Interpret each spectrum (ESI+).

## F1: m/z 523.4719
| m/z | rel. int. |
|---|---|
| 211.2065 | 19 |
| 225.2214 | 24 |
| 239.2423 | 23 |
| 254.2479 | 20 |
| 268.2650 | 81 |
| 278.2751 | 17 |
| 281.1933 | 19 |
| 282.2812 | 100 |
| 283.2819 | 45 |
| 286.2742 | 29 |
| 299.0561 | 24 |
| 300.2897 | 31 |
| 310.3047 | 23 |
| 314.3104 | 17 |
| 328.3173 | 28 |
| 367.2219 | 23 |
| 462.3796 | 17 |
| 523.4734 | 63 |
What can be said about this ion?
No annotation. It comes off at 9.2 min.

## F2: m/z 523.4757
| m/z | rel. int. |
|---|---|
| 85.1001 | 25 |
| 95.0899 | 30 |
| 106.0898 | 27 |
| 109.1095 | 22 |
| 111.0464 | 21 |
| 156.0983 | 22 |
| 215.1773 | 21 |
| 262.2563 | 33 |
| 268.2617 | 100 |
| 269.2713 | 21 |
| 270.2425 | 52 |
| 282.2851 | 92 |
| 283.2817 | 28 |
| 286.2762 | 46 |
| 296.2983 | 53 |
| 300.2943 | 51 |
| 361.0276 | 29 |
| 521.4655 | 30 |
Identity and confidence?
Small ions: 85.1001 C6H13+. It comes off at 9.2 min.

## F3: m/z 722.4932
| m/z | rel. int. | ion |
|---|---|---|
| 175.1323 | 5 |  |
| 213.1805 | 5 |  |
| 233.1725 | 7 |  |
| 327.0785 | 19 |  |
| 383.1385 | 19 | C22H24O4P+ |
| 384.1437 | 8 |  |
| 439.2022 | 44 | C26H32O4P+ |
| 440.2047 | 6 |  |
| 495.2631 | 56 | C30H40O4P+ |
| 496.2689 | 20 |  |
| 551.3231 | 35 | C34H48O4P+ |
| 552.3270 | 13 |  |
| 553.3441 | 6 | C34H50O4P+ |
| 607.3857 | 26 | C38H56O4P+ |
| 608.3920 | 15 |  |
| 663.4515 | 100 | C42H64O4P+ |
| 664.4552 | 50 |  |
| 665.4689 | 7 | C42H66O4P+ |
What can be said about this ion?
Tentative composition C44H69NO5P+. Estimated probability 0.58. It comes off at 9.1 min.

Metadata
Organism or sample type: Homo sapiens
Instrument: maXis
Preparation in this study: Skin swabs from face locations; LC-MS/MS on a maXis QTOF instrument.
This injection: material: facial skin swab; time: day 1, 4 hours after first use; treatment: Colgate facial cleanser
Study: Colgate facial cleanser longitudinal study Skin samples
Keywords: Facial cleanser, skin, temporal
